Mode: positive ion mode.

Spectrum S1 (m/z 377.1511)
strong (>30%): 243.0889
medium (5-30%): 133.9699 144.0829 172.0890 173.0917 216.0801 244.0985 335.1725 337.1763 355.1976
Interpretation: Tentatively Riboflavin, Cc1cc2nc3c(=O)[nH]c(=O)nc-3n(CC(O)C(O)C(O)CO)c2cc1C (C17H20N4O6, [M+H]+). Estimated probability 0.63. Retention 40 s.
Peaks:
- 244.0985 C14H14NO3+
- 216.0801 C16H10N+
Structure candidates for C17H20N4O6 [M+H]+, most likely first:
- 0.63 Riboflavin, Cc1cc2nc3c(=O)[nH]c(=O)nc-3n(CC(O)C(O)C(O)CO)c2cc1C
- 0.37 not listed

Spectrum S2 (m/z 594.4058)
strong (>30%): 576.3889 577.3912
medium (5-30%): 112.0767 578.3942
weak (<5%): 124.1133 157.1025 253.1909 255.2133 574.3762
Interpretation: Ion C33H56NO8+, likely [M+H]+ of C33H55NO8; structure open. This scan alone may not settle the call. Estimated probability 0.72. Retention 100 s.
Peaks:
- 576.3889 C33H54NO7+ loss of H2O
- 112.0767 C6H10NO+
Structure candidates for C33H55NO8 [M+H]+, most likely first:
- 0.13 CC1CNC2(OC3CC4C5CCC6CC(OC7OC(CO)C(O)C(O)C7O)CCC6(C)C5CCC4(C)C3C2C)C(O)C1 (in silico)
- 0.87 not listed

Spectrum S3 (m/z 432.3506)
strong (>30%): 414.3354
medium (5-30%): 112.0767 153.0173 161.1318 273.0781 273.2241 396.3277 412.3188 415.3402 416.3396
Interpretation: [M+H]+ of C27H45NO3; a weak lead is CC1CNC2C(C)C3C(CC4C5CCC6CC(O)CCC6(C)C5CCC43C)OC2(O)C1 or something close to it. Likely class: Steroids and steroid derivatives. Estimated probability 0.51. Retention 101 s.
Peaks:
- 414.3354 C27H44NO2+ loss of H2O
- 396.3277 C27H42NO+ loss of 2 H2O
- 273.2241 C19H29O+
- 161.1318 C12H17+
- 112.0767 C6H10NO+
Structure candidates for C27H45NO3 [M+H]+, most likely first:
- 0.18 CC1CNC2C(C)C3C(CC4C5CCC6CC(O)CCC6(C)C5CCC43C)OC2(O)C1
- 0.06 CC1CNC2(CC1O)OC1CC3C4CCC5CC(O)CCC5(C)C4CCC3(C)C1C2C
- 0.03 Peimine, CC1CCC2N(C1)CC1C3CC4C(CC(O)C5CC(O)CCC54C)C3CCC1C2(C)O
- 0.73 not listed

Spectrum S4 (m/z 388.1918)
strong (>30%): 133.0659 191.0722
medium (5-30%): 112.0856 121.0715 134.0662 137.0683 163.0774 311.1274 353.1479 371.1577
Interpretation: Ion C20H26N3O5+, likely [M+H]+ of C20H25N3O5; structure open. Estimated probability 0.82. Retention 110 s.
Peaks:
- 371.1577 C20H23N2O5+ loss of NH3
- 353.1479 C20H21N2O4+ loss of H2O + NH3
- 311.1274 C19H19O4+ loss of CH7N3O
- 133.0659 C9H9O+
- 112.0856 C5H10N3+

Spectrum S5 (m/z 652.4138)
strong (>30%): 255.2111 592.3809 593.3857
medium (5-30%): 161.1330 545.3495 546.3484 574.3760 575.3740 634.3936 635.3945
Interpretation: Ion C35H58NO10+, likely [M+H]+ of C35H57NO10; structure open. Estimated probability 0.85. Retention 131 s.
Peaks:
- 634.3936 C35H56NO9+ loss of H2O
- 592.3809 C33H54NO8+ loss of C2H4O2
- 575.3740 C30H55O10+ loss of C5H3N
- 574.3760 C33H52NO7+ loss of C2H6O3
- 546.3484 C31H48NO7+
- 545.3495 C32H49O7+
- 255.2111 C19H27+
- 161.1330 C12H17+
Structure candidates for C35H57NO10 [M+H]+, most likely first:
- 0.21 CC(=O)OC1CC(CO)CNC12OC1CC3C4CCC5CC(OC6OC(CO)C(O)C(O)C6O)CCC5(C)C4CCC3(C)C1C2C (in silico)
- 0.79 not listed

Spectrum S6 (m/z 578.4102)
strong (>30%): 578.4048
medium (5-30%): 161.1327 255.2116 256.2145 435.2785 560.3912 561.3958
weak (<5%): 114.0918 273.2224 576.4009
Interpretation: [M+H]+ of C33H55NO7; a weak lead is CC1CCC2(NC1)OC1CC3C4CCC5CC(OC6OC(CO)C(O)C(O)C6O)CCC5(C)C4CCC3(C)C1C2C or something close to it. Estimated probability 0.69. Retention 136 s.
Peaks:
- 560.3912 C33H54NO6+ loss of H2O
- 435.2785 C25H39O6+
- 273.2224 C19H29O+
- 255.2116 C19H27+
- 161.1327 C12H17+
- 114.0918 C6H12NO+
Structure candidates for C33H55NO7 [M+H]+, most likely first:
- 0.69 CC1CCC2(NC1)OC1CC3C4CCC5CC(OC6OC(CO)C(O)C(O)C6O)CCC5(C)C4CCC3(C)C1C2C
- 0.31 not listed

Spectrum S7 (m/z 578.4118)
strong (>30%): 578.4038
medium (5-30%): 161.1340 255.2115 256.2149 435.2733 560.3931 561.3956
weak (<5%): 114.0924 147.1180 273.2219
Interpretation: Ion C33H56NO7+, likely [M+H]+ of C33H55NO7; structure open. This scan alone may not settle the call. Estimated probability 0.78. Retention 166 s.
Peaks:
- 578.4038 precursor
- 560.3931 C33H54NO6+ loss of H2O
- 435.2733 C25H39O6+
- 273.2219 C19H29O+
- 255.2115 C19H27+
- 161.1340 C12H17+
- 147.1180 C11H15+
- 114.0924 C6H12NO+
Structure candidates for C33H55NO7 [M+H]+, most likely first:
- 0.48 CC1CCC2(NC1)OC1CC3C4CCC5CC(OC6OC(CO)C(O)C(O)C6O)CCC5(C)C4CCC3(C)C1C2C
- 0.05 Capsicastrine, CC1CCC(C(C)C2C(O)CC3C4CC=C5CC(OC6OC(CO)C(O)C(O)C6O)CCC5(C)C4CCC32C)NC1
- 0.47 not listed

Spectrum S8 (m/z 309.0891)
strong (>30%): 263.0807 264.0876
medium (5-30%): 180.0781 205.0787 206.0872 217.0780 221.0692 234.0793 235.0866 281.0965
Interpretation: Tentatively Flazin, O=C(O)c1cc2c([nH]c3ccccc32)c(-c2ccc(CO)o2)n1 (C17H12N2O4, [M+H]+). This scan alone may not settle the call. Estimated probability 0.63. Retention 172 s.
Peaks:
- 263.0807 C16H11N2O2+ loss of CH2O2
- 235.0866 C15H11N2O+ loss of C2H2O3
- 221.0692 C14H9N2O+ loss of C3H4O3
- 217.0780 C15H9N2+ loss of C2H4O4
Structure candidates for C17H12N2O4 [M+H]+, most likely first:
- 0.63 Flazin, O=C(O)c1cc2c([nH]c3ccccc32)c(-c2ccc(CO)o2)n1
- 0.37 not listed

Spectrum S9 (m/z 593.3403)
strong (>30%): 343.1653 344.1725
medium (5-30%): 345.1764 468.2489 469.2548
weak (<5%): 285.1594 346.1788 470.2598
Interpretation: Ion C33H45N4O6+, likely [M+H]+ of C33H44N4O6; structure open. Likely class: Tetrapyrroles and derivatives. Estimated probability 0.74. Retention 175 s.
Peaks:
- 469.2548 C28H37O6+
Structure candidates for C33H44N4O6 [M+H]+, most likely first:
- 0.16 CCC1=C(C)C(Cc2[nH]c(C=C3N=C(CC4NC(=O)C(C)C4CC)C(C)=C3CCC(=O)O)c(CCC(=O)O)c2C)NC1=O (in silico)
- 0.84 not listed

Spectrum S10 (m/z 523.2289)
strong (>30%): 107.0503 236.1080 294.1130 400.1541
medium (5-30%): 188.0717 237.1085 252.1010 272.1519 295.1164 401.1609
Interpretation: Best ion formula, uncertain: C32H31N2O5+. Estimated probability 0.69. Retention 181 s.
Peaks:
- 400.1541 C25H22NO4+
- 294.1130 C18H16NO3+
- 252.1010 C16H14NO2+
- 236.1080 C16H14NO+
- 188.0717 C11H10NO2+
- 107.0503 C7H7O+

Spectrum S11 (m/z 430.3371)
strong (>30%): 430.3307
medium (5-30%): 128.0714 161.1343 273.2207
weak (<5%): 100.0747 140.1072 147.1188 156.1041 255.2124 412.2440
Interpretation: Ion C27H44NO3+, likely [M+H]+ of C27H43NO3; structure open. Likely class: Steroids and steroid derivatives. Estimated probability 0.84. Retention 182 s.
Peaks:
- 430.3307 precursor
- 273.2207 C19H29O+
- 255.2124 C19H27+
- 140.1072 C8H14NO+
- 128.0714 C6H10NO2+
- 100.0747 C5H10NO+

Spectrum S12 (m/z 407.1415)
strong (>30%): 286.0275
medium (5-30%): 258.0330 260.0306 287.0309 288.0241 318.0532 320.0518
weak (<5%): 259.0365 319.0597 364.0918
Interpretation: [M+H]+ of C20H23ClN2O5: Amlodipine metabolite M9, CCOC(=O)c1c(COCCN)nc(C)c(C(=O)OC)c1-c1ccccc1Cl. Much of the strong signal is not assigned to this ion. Retention 186 s.

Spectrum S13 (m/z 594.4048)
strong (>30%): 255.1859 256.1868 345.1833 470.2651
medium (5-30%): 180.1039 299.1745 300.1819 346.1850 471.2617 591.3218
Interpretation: Best ion formula, uncertain: C33H56NO8+. This scan alone may not settle the call. Much of the strong signal is not assigned to this ion. Retention 195 s.

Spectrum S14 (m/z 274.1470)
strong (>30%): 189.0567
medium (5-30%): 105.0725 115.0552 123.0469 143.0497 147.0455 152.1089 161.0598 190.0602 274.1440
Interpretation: Best ion formula, uncertain: C16H20NO3+. Retention 196 s.

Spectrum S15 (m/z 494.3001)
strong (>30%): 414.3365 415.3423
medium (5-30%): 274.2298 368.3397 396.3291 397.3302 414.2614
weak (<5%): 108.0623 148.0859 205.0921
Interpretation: Ion C27H44NO5S+, likely [M+H]+ of C27H43NO5S; structure open. Estimated probability 0.78. Retention 200 s.
Peaks:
- 414.3365 C27H44NO2+ loss of SO3
- 414.2614 C25H36NO4+ loss of C2H8OS
- 396.3291 C27H42NO+ loss of H2O4S

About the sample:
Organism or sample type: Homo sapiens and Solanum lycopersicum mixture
MS platform: maXis
Sample metadata: material: mixture of human serum (NIST SRM 1950), human fecal extracts and tomato seedling extract; serum percent: 0; extract: 70/30 methanol/water, SPE Oasis HLB
Title: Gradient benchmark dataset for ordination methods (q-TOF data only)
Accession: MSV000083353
